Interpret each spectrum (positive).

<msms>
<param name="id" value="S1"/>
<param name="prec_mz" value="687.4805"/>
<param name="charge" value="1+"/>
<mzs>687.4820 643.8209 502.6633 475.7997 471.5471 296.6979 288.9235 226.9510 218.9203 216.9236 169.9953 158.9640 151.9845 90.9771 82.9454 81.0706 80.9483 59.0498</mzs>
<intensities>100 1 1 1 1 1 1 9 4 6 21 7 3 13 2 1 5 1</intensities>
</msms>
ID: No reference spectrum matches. No confident formula. By mass alone: 81.0706 C6H9+, 59.0498 C3H7O+. Observed at 72.3 min.

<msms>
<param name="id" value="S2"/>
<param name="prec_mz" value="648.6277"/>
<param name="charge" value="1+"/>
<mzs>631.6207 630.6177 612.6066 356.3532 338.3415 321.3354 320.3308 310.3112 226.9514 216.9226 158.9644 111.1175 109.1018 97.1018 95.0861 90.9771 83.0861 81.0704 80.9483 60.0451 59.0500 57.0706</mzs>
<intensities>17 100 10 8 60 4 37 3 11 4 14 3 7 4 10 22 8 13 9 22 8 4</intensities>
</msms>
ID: Tentatively the lipid Cer 42:2;O2 (C42H81NO3, [M+H]+). (p = 0.58). Observed at 72.3 min.
Peak formulas, by exact mass: 59.0500 = C3H7O+; 60.0451 = C2H6NO+; 81.0704 = C6H9+; 83.0861 = C6H11+; 95.0861 = C7H11+; 109.1018 = C8H13+; 320.3308 = C22H42N+; 338.3415 = C22H44NO+; 356.3532 = C22H46NO2+; 630.6177 = C42H80NO2+ (H2O lost)

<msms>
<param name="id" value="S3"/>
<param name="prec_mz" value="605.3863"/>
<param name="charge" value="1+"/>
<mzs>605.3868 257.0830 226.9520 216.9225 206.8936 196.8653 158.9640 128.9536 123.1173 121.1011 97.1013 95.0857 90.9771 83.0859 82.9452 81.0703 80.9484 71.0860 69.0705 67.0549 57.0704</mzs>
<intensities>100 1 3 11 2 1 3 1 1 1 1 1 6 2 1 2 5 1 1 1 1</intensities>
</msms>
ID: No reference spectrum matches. No confident formula. By mass alone: 123.1173 C9H15+, 121.1011 C9H13+, 97.1013 C7H13+, 95.0857 C7H11+, 83.0859 C6H11+, 81.0703 C6H9+, 69.0705 C5H9+, 67.0549 C5H7+, 57.0704 C4H9+. Observed at 72.1 min.

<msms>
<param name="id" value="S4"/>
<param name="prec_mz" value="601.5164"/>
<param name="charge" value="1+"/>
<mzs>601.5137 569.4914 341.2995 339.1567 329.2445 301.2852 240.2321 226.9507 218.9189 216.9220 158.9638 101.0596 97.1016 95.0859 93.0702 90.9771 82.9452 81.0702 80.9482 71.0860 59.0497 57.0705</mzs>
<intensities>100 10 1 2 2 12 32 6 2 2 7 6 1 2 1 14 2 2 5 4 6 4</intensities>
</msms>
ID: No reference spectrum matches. No confident formula. Neutral losses: CH4O to 569.4914. By mass alone: 101.0596 C5H9O2+, 95.0859 C7H11+, 81.0702 C6H9+, 71.0860 C5H11+, 59.0497 C3H7O+, 57.0705 C4H9+. Observed at 72.2 min.

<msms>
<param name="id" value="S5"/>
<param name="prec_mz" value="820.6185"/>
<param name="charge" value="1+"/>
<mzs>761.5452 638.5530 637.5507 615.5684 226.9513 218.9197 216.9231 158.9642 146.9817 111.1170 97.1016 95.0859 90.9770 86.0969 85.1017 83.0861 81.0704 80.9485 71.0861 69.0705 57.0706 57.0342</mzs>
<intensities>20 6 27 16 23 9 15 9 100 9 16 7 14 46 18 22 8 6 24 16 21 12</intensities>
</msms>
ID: Tentatively the lipid PC O-38:3 (C46H88NO7P, [M+Na]+). (p = 0.55). Observed at 72.3 min.
Peak formulas, by exact mass: 57.0342 = C3H5O+; 57.0706 = C4H9+; 69.0705 = C5H9+; 71.0861 = C5H11+; 81.0704 = C6H9+; 83.0861 = C6H11+; 85.1017 = C6H13+; 86.0969 = C5H12N+; 95.0859 = C7H11+; 97.1016 = C7H13+; 111.1170 = C8H15+; 146.9817 = C2H5NaO4P+; 615.5684 = C39H76NaO3+; 761.5452 = C43H79NaO7P+ (C3H9N lost)

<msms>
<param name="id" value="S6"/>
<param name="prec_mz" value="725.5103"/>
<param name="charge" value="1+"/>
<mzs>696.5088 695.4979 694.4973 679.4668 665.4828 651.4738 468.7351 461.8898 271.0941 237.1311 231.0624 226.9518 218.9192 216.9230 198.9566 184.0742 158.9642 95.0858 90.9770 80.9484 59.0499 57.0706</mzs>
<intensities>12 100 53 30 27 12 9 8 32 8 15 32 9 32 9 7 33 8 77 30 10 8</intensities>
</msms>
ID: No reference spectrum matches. No confident formula. By mass alone: 95.0858 C7H11+, 59.0499 C3H7O+, 57.0706 C4H9+. Observed at 72.2 min.

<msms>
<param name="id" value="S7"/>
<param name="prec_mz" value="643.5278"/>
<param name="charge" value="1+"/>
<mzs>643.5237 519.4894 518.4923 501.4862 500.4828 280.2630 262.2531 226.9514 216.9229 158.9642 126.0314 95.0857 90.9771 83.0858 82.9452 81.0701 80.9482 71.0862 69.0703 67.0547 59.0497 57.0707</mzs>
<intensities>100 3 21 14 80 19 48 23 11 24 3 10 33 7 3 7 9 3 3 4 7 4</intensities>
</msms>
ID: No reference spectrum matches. No confident formula. By mass alone: 95.0857 C7H11+, 83.0858 C6H11+, 81.0701 C6H9+, 59.0497 C3H7O+. Observed at 72.4 min.

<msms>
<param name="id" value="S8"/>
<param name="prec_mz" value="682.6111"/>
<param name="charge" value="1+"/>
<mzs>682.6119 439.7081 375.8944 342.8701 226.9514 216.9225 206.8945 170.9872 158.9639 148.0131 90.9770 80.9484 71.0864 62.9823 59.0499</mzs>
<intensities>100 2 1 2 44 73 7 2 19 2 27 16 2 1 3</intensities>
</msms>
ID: Reads as inorganic or metal-containing ion. (p = 0.80). Observed at 72.5 min.

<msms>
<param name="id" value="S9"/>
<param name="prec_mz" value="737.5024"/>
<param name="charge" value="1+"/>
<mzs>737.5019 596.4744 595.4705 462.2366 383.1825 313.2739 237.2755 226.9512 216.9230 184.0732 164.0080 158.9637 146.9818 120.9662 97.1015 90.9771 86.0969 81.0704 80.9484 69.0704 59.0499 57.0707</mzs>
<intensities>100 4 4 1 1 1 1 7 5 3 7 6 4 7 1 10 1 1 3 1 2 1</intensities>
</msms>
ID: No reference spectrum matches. No confident formula. By mass alone: 97.1015 C7H13+, 86.0969 C5H12N+, 81.0704 C6H9+, 69.0704 C5H9+, 59.0499 C3H7O+, 57.0707 C4H9+. Observed at 72.0 min.

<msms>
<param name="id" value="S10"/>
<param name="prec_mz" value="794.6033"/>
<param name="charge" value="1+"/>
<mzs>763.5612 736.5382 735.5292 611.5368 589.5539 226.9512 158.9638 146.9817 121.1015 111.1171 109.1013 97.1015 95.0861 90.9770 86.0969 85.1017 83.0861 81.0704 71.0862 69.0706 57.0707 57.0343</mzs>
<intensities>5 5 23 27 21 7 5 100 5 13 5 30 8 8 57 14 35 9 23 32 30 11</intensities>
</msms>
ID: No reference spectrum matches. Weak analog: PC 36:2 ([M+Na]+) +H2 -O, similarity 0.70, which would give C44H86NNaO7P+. No confident formula. By mass alone: 121.1015 C9H13+, 111.1171 C8H15+, 109.1013 C8H13+, 97.1015 C7H13+, 95.0861 C7H11+, 86.0969 C5H12N+, 85.1017 C6H13+, 83.0861 C6H11+, 81.0704 C6H9+, 71.0862 C5H11+, 69.0706 C5H9+. Observed at 72.3 min.

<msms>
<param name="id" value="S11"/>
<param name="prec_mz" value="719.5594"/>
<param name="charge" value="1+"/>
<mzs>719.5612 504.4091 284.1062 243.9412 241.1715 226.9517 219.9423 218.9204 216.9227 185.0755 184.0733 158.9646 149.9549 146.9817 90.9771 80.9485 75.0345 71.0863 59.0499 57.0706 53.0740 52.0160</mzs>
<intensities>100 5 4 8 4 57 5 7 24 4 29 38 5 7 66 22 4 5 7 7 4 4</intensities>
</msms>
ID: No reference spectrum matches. No confident formula. By mass alone: 71.0863 C5H11+, 59.0499 C3H7O+, 57.0706 C4H9+. Observed at 72.4 min.

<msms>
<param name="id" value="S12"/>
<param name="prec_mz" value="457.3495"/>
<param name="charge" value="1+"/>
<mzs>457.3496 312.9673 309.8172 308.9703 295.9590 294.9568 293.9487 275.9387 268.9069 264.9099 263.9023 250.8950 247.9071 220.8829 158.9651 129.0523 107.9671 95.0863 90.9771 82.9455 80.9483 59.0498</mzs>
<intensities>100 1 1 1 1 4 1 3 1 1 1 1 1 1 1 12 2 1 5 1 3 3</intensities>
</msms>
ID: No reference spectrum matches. No confident formula. By mass alone: 95.0863 C7H11+, 59.0498 C3H7O+. Observed at 72.0 min.

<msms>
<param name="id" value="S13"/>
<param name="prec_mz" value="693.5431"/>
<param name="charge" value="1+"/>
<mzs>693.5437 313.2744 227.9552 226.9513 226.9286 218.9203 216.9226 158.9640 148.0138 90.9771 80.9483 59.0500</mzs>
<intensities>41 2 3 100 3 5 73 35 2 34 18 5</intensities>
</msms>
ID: Reads as inorganic or metal-containing ion. (p = 0.80). Observed at 72.4 min.

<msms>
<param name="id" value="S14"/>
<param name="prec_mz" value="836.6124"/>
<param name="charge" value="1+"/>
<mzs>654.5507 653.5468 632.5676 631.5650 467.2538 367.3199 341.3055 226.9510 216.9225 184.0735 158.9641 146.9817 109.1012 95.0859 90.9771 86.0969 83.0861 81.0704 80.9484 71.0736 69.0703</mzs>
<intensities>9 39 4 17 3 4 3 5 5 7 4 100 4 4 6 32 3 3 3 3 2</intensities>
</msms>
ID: C46H88NNaO8P+; most likely C46H88NO8P as [M+Na]+. No structure assigned. Likely class: Glycerophospholipids. (p = 0.88). Observed at 72.3 min.
Peak formulas, by exact mass: 86.0969 = C5H12N+; 95.0859 = C7H11+; 146.9817 = C2H5NaO4P+; 631.5650 = C39H76NaO4+

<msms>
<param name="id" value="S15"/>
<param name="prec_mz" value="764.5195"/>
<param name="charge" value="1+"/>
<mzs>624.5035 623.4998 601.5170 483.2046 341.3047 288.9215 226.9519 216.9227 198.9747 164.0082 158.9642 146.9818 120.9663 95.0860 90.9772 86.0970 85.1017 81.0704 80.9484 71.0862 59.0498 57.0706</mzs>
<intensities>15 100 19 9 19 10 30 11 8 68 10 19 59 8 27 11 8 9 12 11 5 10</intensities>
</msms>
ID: Ion formula probably C41H76NNaO8P+. Observed at 72.1 min.

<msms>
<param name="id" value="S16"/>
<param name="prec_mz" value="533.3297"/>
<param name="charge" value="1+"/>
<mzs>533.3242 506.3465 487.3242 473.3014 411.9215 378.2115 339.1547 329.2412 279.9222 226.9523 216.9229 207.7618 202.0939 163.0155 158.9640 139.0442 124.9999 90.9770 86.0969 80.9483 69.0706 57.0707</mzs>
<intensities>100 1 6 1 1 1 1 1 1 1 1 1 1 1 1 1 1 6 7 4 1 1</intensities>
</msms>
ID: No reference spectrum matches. No confident formula. By mass alone: 86.0969 C5H12N+, 69.0706 C5H9+. Observed at 72.3 min.

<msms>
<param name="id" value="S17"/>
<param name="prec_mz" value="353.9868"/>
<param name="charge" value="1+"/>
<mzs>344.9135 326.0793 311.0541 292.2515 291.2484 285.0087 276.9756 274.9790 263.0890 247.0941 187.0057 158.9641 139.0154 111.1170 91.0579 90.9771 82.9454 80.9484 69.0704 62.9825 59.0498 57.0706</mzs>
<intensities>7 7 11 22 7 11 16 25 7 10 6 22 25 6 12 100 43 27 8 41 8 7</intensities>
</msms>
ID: Reads as inorganic or metal-containing ion. (p = 0.80). Observed at 72.0 min.

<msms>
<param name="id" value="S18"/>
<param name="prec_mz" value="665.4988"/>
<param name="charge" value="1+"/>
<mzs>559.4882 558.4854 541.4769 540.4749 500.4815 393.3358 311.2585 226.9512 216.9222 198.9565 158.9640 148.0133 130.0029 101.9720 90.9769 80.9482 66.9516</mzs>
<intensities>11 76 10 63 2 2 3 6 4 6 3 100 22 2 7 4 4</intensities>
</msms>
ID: C36H71N2NaO5P+; most likely C36H71N2O5P as [M+Na]+. No structure assigned. This ion alone may not settle the call. (p = 0.72). Observed at 72.3 min.
Peak formulas, by exact mass: 148.0133 = C2H8NNaO3P+; 540.4749 = C34H63NNaO2+ (C2H8NO3P lost)

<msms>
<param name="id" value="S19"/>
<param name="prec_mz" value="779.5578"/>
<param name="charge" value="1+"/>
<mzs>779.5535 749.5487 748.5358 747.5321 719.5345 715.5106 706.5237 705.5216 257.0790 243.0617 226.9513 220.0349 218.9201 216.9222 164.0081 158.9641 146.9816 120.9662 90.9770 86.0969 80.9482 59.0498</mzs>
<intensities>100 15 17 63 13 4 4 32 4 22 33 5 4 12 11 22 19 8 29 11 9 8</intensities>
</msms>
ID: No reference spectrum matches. No confident formula. Neutral losses: CH2O to 749.5487, CH4O to 747.5321. By mass alone: 86.0969 C5H12N+, 59.0498 C3H7O+. Observed at 72.5 min.

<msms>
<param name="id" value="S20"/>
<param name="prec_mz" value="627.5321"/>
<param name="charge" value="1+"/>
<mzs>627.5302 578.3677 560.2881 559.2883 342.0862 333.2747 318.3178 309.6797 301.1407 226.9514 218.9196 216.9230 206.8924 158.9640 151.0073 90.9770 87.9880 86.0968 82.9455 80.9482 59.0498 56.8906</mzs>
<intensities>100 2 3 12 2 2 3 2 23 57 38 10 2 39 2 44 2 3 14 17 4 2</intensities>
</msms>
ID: Reads as inorganic or metal-containing ion. (p = 0.80). Observed at 72.0 min.

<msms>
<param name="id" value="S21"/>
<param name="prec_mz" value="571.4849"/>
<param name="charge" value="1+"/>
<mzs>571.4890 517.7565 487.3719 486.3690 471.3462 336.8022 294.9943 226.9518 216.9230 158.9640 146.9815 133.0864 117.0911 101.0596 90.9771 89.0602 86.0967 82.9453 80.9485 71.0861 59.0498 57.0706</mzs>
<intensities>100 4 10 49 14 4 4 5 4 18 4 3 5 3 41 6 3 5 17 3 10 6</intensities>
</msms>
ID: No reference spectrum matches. No confident formula. By mass alone: 133.0864 C6H13O3+, 117.0911 C6H13O2+, 101.0596 C5H9O2+, 89.0602 C4H9O2+, 86.0967 C5H12N+, 71.0861 C5H11+, 59.0498 C3H7O+, 57.0706 C4H9+. Observed at 72.0 min.

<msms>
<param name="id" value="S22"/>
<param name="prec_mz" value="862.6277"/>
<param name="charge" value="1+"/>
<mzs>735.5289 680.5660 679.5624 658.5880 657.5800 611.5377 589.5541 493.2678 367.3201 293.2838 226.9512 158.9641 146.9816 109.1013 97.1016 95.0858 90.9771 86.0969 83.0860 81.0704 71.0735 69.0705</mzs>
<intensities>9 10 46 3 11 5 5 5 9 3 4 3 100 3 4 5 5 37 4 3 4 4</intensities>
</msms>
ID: Ion formula probably C48H90NNaO8P+. (p = 0.64). Observed at 72.3 min.
Peak formulas, by exact mass: 83.0860 = C6H11+; 86.0969 = C5H12N+; 95.0858 = C7H11+; 146.9816 = C2H5NaO4P+; 367.3201 = C21H44NaO3+; 589.5541 = C37H74NaO3+; 611.5377 = C39H72NaO3+; 657.5800 = C41H78NaO4+

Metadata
Sample origin: Bathymodiolus azoricus
Instrument: Q Exactive
Preparation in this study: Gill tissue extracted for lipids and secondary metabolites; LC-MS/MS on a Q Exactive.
Material: gill tissue
Project: Bathymodiolus comp
Keywords: metabolomics
